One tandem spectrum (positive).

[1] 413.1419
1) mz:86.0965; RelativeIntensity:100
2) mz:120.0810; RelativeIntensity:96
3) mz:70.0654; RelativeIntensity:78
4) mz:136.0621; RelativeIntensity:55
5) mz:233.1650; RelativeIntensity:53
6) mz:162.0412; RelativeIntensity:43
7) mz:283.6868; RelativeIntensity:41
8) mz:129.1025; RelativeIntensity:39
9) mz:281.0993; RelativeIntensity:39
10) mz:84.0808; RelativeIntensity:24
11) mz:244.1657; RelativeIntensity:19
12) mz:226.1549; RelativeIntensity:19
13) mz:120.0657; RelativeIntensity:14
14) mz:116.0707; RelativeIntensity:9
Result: [M+H]+ of C15H20N6O8; best candidate, uncertain: N6-Threonylcarbamoyladenosine, CC(O)C(NC(=O)Nc1ncnc2c1ncn2C1OC(CO)C(O)C1O)C(=O)O. Confidence 0.58. Observed at 2.1 min.
Candidates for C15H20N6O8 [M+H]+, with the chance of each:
  N6-Threonylcarbamoyladenosine, CC(O)C(NC(=O)Nc1ncnc2c1ncn2C1OC(CO)C(O)C1O)C(=O)O (0.58)
  CC(O)C(NC(=O)Nc1ncnc2c1ncn2C1(CO)OCC(O)C1O)C(=O)O (0.04)
  CC(O)C(NC(=O)Nc1ncnc2c1ncn2C1(O)COC(CO)C1O)C(=O)O (0.03)
  not listed (0.35)
Peak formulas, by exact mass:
  70.0654 C4H8N+
  84.0808 C5H10N+
  86.0965 C5H12N+
  116.0707 C5H10NO2+
  120.0657 C4H10NO3+
  120.0810 C8H10N+
  129.1025 C6H13N2O+
  136.0621 C5H6N5+
  162.0412 C6H4N5O+
  281.0993 C10H13N6O4+ (loss of C5H8O4)

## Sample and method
Source: Homo sapiens
MS platform: Q Exactive
Preparation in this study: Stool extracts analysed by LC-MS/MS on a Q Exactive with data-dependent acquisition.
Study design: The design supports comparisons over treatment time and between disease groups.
Run details: time: week 0; clinical group: Crohn's disease; material: feces
Project: Untargeted Metabolomics Samples UCSD
